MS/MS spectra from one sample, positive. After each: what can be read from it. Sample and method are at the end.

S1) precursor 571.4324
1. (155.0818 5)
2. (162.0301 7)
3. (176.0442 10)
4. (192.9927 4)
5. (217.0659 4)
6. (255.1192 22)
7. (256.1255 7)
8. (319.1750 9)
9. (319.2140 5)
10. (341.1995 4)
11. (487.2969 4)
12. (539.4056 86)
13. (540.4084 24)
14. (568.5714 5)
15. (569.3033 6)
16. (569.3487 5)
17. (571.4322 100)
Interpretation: Neutral losses: CH4O to 539.4056. By mass alone: 155.0818 C7H11N2O2+. RT 484 s.

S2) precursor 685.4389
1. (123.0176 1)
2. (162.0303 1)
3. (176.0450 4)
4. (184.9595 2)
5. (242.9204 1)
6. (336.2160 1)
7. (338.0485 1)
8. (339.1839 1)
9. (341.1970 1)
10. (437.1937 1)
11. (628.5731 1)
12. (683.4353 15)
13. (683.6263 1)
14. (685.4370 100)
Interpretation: Best ion formula, uncertain: C42H63NaO4P+. This ion alone may not settle the call. RT 503 s.

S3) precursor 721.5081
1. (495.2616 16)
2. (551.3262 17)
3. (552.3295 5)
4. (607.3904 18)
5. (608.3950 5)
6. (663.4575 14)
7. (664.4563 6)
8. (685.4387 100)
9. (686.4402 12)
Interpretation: Best ion formula, uncertain: C44H70N2O4P+. This ion alone may not settle the call. Much of the strong signal is not assigned to this ion. RT 507 s.

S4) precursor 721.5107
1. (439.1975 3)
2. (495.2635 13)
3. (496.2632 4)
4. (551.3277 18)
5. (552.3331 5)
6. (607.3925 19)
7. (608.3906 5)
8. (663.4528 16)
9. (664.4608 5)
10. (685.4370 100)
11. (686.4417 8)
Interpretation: Best ion formula, uncertain: C44H70N2O4P+. This ion alone may not settle the call. Much of the strong signal is not assigned to this ion. RT 509 s.

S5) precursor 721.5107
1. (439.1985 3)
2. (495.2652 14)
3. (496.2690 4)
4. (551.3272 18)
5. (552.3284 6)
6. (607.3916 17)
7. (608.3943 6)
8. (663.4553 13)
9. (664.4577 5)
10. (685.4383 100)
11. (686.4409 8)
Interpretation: Best ion formula, uncertain: C44H70N2O4P+. This ion alone may not settle the call. Much of the strong signal is not assigned to this ion. RT 511 s.

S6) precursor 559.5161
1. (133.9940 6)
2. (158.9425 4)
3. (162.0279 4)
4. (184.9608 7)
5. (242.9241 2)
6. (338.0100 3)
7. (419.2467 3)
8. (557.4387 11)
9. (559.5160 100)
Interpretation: Likely inorganic or metal-containing ion. This scan alone may not settle the call. RT 514 s.

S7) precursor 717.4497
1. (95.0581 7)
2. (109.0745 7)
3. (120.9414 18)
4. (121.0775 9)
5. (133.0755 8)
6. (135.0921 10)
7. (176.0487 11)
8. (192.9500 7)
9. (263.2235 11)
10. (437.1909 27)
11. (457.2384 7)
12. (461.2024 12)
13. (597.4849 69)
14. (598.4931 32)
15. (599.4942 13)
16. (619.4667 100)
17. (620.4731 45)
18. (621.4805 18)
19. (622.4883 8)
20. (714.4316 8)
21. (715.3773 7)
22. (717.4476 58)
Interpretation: Likely the lipid PA 36:5 (C39H67O8P, [M+Na]+). RT 515 s.
Fragment ions: m/z 192.9500 C2H3NaO7P+; m/z 597.4849 C37H66NaO4+; m/z 598.4931 C37H67NaO4+•; m/z 619.4667 C39H64NaO4+ (H3PO4 lost); m/z 717.4476 C39H67NaO8P+ precursor

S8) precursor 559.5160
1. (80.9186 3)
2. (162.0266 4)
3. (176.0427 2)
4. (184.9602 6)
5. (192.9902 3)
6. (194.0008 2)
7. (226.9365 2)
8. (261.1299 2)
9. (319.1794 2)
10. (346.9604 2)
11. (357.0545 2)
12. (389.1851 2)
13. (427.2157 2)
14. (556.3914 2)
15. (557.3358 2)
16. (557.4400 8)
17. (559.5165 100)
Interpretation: Likely inorganic or metal-containing ion. This scan alone may not settle the call. RT 515 s.

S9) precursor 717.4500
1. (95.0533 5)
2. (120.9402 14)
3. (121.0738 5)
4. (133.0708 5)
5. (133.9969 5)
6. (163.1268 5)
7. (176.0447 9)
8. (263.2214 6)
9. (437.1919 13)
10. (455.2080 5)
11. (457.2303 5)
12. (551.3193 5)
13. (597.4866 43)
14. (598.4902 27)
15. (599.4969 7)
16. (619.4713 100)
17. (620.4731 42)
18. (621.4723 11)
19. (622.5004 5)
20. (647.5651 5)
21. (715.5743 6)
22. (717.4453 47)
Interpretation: Likely the lipid PA 36:5 (C39H67O8P, [M+Na]+). RT 516 s.
Fragment ions: m/z 263.2214 C14H31O4+; m/z 457.2303 C21H39NaO7P+; m/z 597.4866 C37H66NaO4+; m/z 598.4902 C37H67NaO4+•; m/z 619.4713 C39H64NaO4+ (H3PO4 lost); m/z 717.4453 C39H67NaO8P+ precursor

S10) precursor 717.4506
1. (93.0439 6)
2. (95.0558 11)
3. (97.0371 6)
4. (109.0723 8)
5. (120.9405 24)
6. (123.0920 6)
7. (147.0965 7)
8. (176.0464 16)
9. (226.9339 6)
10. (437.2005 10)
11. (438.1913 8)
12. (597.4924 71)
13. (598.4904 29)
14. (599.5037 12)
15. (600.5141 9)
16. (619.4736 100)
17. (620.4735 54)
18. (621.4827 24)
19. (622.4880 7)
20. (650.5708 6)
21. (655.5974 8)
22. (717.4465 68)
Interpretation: Best ion formula, uncertain: C39H67NaO8P+. This scan alone may not settle the call. RT 518 s.

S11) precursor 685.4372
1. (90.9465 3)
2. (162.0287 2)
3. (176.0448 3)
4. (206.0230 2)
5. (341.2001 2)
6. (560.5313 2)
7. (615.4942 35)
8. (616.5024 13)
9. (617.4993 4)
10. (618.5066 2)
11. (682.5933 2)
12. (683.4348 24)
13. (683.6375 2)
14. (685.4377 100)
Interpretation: Best ion formula, uncertain: C42H63NaO4P+. This ion alone may not settle the call. RT 521 s.

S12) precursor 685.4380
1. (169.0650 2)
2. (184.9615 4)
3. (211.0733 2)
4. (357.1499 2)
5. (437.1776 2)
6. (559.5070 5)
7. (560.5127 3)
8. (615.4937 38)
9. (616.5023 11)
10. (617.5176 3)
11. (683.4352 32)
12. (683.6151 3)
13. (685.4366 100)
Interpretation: Best ion formula, uncertain: C42H63NaO4P+. This ion alone may not settle the call. RT 523 s.

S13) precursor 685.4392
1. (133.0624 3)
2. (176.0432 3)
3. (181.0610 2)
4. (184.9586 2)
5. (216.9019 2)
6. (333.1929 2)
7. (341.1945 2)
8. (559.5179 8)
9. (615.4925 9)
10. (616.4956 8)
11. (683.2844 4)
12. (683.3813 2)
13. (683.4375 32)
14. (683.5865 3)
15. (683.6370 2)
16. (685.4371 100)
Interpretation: Best ion formula, uncertain: C42H63NaO4P+. This ion alone may not settle the call. RT 525 s.

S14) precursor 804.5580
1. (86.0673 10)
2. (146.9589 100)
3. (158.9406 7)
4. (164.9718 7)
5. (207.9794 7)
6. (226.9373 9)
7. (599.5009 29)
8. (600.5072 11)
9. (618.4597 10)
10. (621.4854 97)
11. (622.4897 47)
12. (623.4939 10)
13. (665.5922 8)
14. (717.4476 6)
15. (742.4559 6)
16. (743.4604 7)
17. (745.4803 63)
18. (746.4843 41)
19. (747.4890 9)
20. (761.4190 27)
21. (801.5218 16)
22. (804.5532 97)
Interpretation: Best ion formula, uncertain: C44H80NNaO8P+. This scan alone may not settle the call. RT 551 s.
Fragment ions: m/z 164.9718 C5H3NaO3P+; m/z 717.4476 C39H67NaO8P+ (C5H13N lost); m/z 745.4803 C41H71NaO8P+ (C3H9N lost); m/z 746.4843 C41H72NaO8P+•; m/z 804.5532 C44H80NNaO8P+ precursor

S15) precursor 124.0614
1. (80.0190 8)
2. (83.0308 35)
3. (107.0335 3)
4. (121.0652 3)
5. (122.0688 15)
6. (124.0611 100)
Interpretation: Best ion formula, uncertain: C3H10NO4+. This scan alone may not settle the call. RT 556 s.

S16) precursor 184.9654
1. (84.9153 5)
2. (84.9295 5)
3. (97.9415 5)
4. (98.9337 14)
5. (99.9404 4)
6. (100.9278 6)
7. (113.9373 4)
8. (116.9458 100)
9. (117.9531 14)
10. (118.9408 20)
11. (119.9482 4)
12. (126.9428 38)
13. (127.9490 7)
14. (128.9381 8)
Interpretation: Likely inorganic or metal-containing ion. RT 564 s.

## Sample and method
Sample origin: Russula americana or rhodocephala
MS platform: impact HD
Study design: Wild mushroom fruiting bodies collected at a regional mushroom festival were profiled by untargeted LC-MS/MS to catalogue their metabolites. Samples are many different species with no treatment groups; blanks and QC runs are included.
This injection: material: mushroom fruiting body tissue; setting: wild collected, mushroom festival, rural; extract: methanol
Title: Mount Pisgah Mushrooms 2019 Samples
